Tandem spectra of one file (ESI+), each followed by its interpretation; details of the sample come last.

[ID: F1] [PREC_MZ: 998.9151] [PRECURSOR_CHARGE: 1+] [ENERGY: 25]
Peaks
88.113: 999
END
Ion formula probably C64H120NO6+. (p = 0.72). Retention time: 17.2 min.

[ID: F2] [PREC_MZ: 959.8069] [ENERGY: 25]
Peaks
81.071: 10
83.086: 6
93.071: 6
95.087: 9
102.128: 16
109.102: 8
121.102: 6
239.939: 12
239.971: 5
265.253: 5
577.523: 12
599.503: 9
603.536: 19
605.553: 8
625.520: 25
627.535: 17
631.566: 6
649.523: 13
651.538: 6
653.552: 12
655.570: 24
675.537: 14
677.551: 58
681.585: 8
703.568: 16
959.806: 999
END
Ion formula probably C61H108NaO6+. Retention time: 17.2 min.
Peak assignments: 959.806: C61H108NaO6+ precursor; 703.568: C45H76NaO4+; 677.551: C43H74NaO4+; 675.537: C43H72NaO4+; 653.552: C41H74NaO4+; 631.566: C39H76NaO4+; 625.520: C39H70NaO4+; 605.553: C37H74NaO4+; 603.536: C37H72NaO4+; 599.503: C37H68NaO4+; 265.253: C16H34NaO+; 121.102: C9H13+; 109.102: C8H13+; 95.087: C7H11+; 93.071: C7H9+; 83.086: C6H11+; 81.071: C6H9+

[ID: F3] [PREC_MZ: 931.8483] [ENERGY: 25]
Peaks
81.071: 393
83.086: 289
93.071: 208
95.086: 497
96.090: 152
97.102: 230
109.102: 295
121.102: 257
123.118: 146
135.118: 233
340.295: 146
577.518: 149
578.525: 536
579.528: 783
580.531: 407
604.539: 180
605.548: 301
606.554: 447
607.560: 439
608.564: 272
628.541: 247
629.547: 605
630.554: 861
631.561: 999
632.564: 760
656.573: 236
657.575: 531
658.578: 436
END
Ion formula C58H111N2O6+; adduct and structure open. Another ion of the same compound would help confirm this. (p = 0.96). Retention time: 17.2 min.
Peak assignments: 657.575: C42H75NO4+•; 632.564: C40H74NO4+; 608.564: C38H74NO4+; 577.518: C32H69N2O6+; 135.118: C10H15+; 123.118: C9H15+; 121.102: C9H13+; 109.102: C8H13+; 97.102: C7H13+; 95.086: C7H11+; 93.071: C7H9+; 83.086: C6H11+; 81.071: C6H9+

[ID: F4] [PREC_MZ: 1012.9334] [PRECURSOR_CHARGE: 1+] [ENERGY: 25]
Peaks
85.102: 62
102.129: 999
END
Ion formula probably C65H122NO6+. Class: Glycerolipids. (p = 0.88). Retention time: 17.2 min.
Peak assignments: 85.102: C6H13+

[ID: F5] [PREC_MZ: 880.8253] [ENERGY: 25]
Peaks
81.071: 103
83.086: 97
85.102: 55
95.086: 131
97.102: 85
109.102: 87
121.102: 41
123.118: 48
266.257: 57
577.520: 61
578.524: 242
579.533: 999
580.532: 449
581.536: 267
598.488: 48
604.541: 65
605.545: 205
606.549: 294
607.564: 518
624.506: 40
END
Ion formula probably C55H108NO6+. What was isolated is the M+2 isotope of that ion. Retention time: 17.2 min.

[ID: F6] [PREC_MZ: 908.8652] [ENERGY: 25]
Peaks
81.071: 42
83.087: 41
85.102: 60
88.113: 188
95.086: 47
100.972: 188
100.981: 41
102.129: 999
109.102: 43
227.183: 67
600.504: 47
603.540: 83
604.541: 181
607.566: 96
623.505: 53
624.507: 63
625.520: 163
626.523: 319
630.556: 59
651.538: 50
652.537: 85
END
Ion formula C57H114NO6+; adduct and structure open. A better scan would help confirm this. (p = 0.98) The spectrum may be mixed. Retention time: 17.2 min.
Peak assignments: 109.102: C8H13+; 95.086: C7H11+; 85.102: C6H13+; 83.087: C6H11+; 81.071: C6H9+

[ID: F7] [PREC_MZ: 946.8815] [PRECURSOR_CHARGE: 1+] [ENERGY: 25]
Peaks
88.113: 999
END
Ion formula probably C60H116NO6+. Class: Glycerolipids. A better scan would help confirm this. (p = 0.82). Retention time: 17.2 min.

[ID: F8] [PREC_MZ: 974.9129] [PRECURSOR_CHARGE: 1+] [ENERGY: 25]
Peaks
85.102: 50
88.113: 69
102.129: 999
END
Ion formula probably C62H120NO6+. Class: Glycerolipids. A better scan would help confirm this. (p = 0.84). Retention time: 17.2 min.
Peak assignments: 85.102: C6H13+

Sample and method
Sample origin: Mus musculus
MS platform: Thermo Q Exactive Plus Orbitrap
Study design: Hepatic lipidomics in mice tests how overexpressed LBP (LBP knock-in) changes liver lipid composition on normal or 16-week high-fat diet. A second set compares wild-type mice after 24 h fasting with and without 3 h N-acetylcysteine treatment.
Genotype: LBP overexpression knock-in (LBP KI/KI)
Method: positive mode, reversed phase C18
Material: liver
Time: 16 weeks
Treatment: high-fat diet
Study: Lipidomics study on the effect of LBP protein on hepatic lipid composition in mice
